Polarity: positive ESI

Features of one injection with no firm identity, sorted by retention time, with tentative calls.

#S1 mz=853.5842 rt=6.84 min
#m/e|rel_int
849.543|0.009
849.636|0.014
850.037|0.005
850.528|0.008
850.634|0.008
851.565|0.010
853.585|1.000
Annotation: Tentative composition C42H86NaO15+. This ion alone may not settle the call.

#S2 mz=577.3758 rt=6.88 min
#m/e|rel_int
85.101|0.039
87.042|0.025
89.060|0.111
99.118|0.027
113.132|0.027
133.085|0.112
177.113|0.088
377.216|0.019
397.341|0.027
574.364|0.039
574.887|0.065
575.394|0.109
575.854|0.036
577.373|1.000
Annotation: Tentative composition C33H53O8+. This scan alone may not settle the call.

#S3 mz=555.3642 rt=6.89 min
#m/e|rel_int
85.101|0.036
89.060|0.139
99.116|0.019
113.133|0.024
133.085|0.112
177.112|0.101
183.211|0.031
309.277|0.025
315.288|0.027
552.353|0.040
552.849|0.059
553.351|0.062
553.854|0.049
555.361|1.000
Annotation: By mass alone: 99.116 C7H15+, 89.060 C4H9O2+, 85.101 C6H13+. Commonly read as 89.060 (polyethylene glycol unit), though other structures fit.

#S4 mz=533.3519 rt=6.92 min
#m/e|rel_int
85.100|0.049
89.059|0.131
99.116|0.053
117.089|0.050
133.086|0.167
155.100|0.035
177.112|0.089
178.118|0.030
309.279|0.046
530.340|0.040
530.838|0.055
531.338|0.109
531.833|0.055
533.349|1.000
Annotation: By mass alone: 133.086 C6H13O3+, 99.116 C7H15+, 89.059 C4H9O2+. Commonly read as 133.086 (polyethylene glycol unit), 89.059 (polyethylene glycol unit), though other structures fit.

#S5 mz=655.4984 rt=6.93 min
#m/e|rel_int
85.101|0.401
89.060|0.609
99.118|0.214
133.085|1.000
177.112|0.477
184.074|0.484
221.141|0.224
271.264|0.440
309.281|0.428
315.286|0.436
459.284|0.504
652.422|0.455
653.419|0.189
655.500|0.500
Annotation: By mass alone: 89.060 C4H9O2+, 85.101 C6H13+. Commonly read as 89.060 (polyethylene glycol unit), though other structures fit.

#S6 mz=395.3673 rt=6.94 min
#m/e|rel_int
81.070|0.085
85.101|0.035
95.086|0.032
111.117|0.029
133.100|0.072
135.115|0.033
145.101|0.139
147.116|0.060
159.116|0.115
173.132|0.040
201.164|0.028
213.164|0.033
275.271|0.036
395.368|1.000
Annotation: Tentative composition C29H47+. Likely class: Steroids and steroid derivatives. (p = 0.88).
Annotated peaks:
- m/z 81.070 C6H9+
- m/z 85.101 C6H13+
- m/z 95.086 C7H11+
- m/z 111.117 C8H15+
- m/z 145.101 C11H13+
- m/z 147.116 C11H15+
- m/z 159.116 C12H15+
- m/z 173.132 C13H17+
- m/z 201.164 C15H21+
- m/z 213.164 C16H21+
- m/z 395.368 C29H47+ precursor
Ranked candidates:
- Ikshusterol, CCC(CCC(C)C1CCC2C3C(O)C=C4CC(O)CCC4(C)C3CCC12C)C(C)C as [M+H-2H2O]+ 0.19
- Stigmast-4-ene-3,6-diol, CCC(CCC(C)C1CCC2C3CC(O)C4=CC(O)CCC4(C)C3CCC12C)C(C)C as [M+H-2H2O]+ 0.04
- CCC(CCC(C)C1CCC2C3C=CC4=CC=CCC4(C)C3CCC12C)C(C)C as [M+H]+ 0.04
- other 0.73

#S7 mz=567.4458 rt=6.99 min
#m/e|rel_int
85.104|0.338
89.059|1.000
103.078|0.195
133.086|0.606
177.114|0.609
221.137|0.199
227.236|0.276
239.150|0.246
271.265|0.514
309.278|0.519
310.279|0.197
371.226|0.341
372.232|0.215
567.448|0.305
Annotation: Tentative composition C30H63O9+. This scan alone may not settle the call.

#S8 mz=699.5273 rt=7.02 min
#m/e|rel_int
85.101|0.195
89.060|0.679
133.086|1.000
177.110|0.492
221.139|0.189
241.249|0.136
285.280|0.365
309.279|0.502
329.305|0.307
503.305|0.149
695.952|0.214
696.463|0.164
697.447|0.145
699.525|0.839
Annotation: Likely formula C36H74O12 ([M+H]+, ion C36H75O12+). This scan alone may not settle the call. (p = 0.70).
Annotated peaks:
- m/z 85.101 C6H13+
- m/z 89.060 C4H9O2+
- m/z 133.086 C6H13O3+
- m/z 221.139 C10H21O5+
- m/z 309.279 C20H37O2+
- m/z 329.305 C20H41O3+
- m/z 503.305 C22H47O12+
- m/z 699.525 C36H75O12+ precursor
Ranked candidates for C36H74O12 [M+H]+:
- CCCCCCCCCCCCCCOCCOCCOCCOCCOCCOCCOCCOCCOCCOCCOCCO 0.10
- CCCCCCCCCCCCOCCCCOCCOCCOCCOCCOCCOCCOCCOCCOCCOCCO 0.03
- other 0.87
